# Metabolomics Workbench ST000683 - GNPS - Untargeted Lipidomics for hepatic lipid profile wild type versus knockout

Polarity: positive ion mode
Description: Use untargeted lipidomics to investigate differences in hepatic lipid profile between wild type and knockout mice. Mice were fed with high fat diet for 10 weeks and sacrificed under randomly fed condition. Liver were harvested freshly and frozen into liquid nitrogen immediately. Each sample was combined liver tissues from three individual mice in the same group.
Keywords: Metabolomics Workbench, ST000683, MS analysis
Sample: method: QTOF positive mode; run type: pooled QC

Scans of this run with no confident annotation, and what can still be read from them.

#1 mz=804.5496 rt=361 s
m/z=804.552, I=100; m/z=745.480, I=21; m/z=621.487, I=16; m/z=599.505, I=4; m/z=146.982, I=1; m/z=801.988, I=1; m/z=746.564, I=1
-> Precursor loses C3H9N to 745.480. Main product ions: 745.480 C41H71NaO8P+, 599.505 C39H67O4+, 146.982 C2H5NaO4P+. C44H80NNaO8P+; most likely C44H80NO8P as [M+Na]+. No structure assigned. Likely class: Glycerophospholipids.

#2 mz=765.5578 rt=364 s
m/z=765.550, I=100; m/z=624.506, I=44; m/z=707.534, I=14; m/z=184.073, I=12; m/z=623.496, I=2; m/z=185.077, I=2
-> Assigned ions: 707.534 C42H76O6P+, 184.073 C5H15NO4P+. Best ion formula, uncertain: C43H78N2O7P+.

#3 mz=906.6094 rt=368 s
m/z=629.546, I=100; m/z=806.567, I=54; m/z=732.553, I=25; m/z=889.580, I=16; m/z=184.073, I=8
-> Precursor loses NH3 to 889.580. Fragments: 889.580 C47H86O13P+, 806.567 C46H81NO8P+, 732.553 C40H79NO8P+. The ion is C47H89NO13P+.

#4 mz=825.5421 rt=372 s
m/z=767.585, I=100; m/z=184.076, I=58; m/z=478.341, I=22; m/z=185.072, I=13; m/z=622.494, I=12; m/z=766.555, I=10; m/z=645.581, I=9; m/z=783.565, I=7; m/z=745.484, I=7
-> Best ion formula, uncertain: C44H78N2O10P+. A better scan would help confirm this.

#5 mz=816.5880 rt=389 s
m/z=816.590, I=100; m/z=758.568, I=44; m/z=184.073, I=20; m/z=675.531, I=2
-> The ion is C48H83NO7P+. A better scan would help confirm this.

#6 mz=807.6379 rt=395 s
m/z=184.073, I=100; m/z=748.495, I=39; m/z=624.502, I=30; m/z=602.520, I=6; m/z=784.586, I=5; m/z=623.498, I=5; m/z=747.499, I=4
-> A weak lead: SM 42:5;O2, C47H87N2O6P, [M+H]+.

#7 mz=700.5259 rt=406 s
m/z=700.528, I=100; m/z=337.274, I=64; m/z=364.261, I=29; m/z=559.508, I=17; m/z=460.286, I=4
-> Precursor loses C2H8NO4P to 559.508. A weak lead: PE O-34:3, C39H74NO7P, [M+H]+.

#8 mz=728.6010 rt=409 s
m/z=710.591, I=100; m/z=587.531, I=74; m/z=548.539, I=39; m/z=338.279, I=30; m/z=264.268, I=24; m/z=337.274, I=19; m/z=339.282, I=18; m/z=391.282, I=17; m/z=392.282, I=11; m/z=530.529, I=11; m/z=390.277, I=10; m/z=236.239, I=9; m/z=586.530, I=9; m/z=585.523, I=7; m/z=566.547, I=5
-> Precursor loses H2O to 710.591, C6H12O6 to 548.539. Main product ions: 710.591 C42H80NO7+, 548.539 C36H70NO2+. C42H82NO8+; most likely C42H81NO8 as [M+H]+. No structure assigned. Likely class: Sphingolipids.

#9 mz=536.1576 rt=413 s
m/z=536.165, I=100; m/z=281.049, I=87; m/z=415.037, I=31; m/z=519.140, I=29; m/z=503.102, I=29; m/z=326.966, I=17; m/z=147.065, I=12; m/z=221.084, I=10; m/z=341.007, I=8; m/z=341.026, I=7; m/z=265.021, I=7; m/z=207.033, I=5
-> Likely siloxane background ion.

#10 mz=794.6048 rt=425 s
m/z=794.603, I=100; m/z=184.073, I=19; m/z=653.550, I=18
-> C46H85NO7P+; most likely C46H84NO7P as [M+H]+. No structure assigned. Likely class: Glycerophospholipids.

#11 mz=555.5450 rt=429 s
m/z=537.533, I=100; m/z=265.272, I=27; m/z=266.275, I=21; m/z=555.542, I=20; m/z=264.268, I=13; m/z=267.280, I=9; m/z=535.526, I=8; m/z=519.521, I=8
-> Precursor loses H2O to 537.533. Candidate ion formulas, none certain: C34H71N2O3+ (score 0.92, explains 44%). Top candidate: [M+H]+ of C34H70N2O3. Assuming C34H71N2O3+: assigned ions: 537.533 C34H69N2O2+, 264.268 C18H34N+.

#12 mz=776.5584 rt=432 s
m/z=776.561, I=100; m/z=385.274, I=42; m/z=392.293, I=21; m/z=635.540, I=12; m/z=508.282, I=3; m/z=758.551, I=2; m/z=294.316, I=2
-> Precursor loses C2H8NO4P to 635.540. Assigned ions: 758.551 C45H77NO6P+, 508.282 C27H43NO6P+, 385.274 C25H37O3+, 294.316 C20H40N+. A weak lead: PE O-40:7, C45H78NO7P, [M+H]+.

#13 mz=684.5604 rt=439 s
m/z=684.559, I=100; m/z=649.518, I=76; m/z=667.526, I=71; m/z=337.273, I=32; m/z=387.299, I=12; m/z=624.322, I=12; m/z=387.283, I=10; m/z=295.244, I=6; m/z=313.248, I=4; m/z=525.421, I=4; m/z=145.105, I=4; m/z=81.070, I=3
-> Best ion formula, uncertain: C36H78NO10+. This spectrum alone may not be enough to confirm it.

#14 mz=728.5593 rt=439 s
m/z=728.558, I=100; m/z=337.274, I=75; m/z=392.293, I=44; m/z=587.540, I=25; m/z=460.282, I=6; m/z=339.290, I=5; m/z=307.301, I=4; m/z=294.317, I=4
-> Precursor loses C2H8NO4P to 587.540. Main product ions: 587.540 C39H71O3+, 460.282 C23H43NO6P+, 337.274 C21H37O3+. A weak lead: PE O-36:3, C41H78NO7P, [M+H]+.

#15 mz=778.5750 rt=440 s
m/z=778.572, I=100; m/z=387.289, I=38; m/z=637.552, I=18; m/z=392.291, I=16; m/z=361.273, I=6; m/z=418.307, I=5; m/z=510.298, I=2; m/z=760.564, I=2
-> Main product ions: 760.564 C45H79NO6P+, 510.298 C27H45NO6P+, 418.307 C22H45NO4P+, 392.291 C20H43NO4P+, 387.289 C25H39O3+, 361.273 C23H37O3+. A weak lead: PE O-40:6, C45H80NO7P, [M+H]+.

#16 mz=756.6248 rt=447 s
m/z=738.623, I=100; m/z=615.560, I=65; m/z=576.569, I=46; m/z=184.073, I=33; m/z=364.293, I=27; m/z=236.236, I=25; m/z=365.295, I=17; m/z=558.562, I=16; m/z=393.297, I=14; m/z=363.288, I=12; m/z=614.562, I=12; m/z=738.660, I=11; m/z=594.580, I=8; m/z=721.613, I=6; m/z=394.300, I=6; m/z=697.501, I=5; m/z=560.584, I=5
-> Best ion formula, uncertain: C44H87NO6P+. This ion alone may not settle the call.

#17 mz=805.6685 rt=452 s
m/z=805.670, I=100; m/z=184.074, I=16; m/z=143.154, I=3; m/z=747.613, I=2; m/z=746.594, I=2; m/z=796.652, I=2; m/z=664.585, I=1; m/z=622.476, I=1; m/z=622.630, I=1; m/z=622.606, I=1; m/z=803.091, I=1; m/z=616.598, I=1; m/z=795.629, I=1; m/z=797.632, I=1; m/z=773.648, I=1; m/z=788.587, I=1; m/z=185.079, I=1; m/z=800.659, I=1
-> Precursor loses C3H9N to 746.594. Small ions: 143.154 C8H19N2+.

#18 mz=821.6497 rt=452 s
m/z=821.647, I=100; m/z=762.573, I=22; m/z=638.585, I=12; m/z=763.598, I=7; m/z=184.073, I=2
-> Peaks explained: 763.598 C44H85NaO6P+, 762.573 C43H82NNaO6P+. Likely the lipid SM 41:2;O2 (C46H91N2O6P, [M+Na]+).

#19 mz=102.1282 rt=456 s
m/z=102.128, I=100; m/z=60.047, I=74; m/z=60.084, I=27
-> Best ion formula, uncertain: C6H16N+.

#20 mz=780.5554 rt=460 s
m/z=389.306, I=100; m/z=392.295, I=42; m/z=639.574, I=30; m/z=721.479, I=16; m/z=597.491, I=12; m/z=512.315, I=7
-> C44H79NO8P+; most likely C44H78NO8P as [M+H]+. No structure assigned.

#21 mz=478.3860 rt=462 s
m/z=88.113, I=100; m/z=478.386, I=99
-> Best ion formula, uncertain: C29H52NO4+. Likely class: Steroids and steroid derivatives.

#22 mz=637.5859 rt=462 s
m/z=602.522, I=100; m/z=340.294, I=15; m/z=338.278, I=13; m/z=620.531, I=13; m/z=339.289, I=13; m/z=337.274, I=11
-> Fragment formulas: 339.289 C21H39O3+, 337.274 C21H37O3+. Best ion formula, uncertain: C39H77N2O4+. Much of the strong signal is not assigned to this ion.
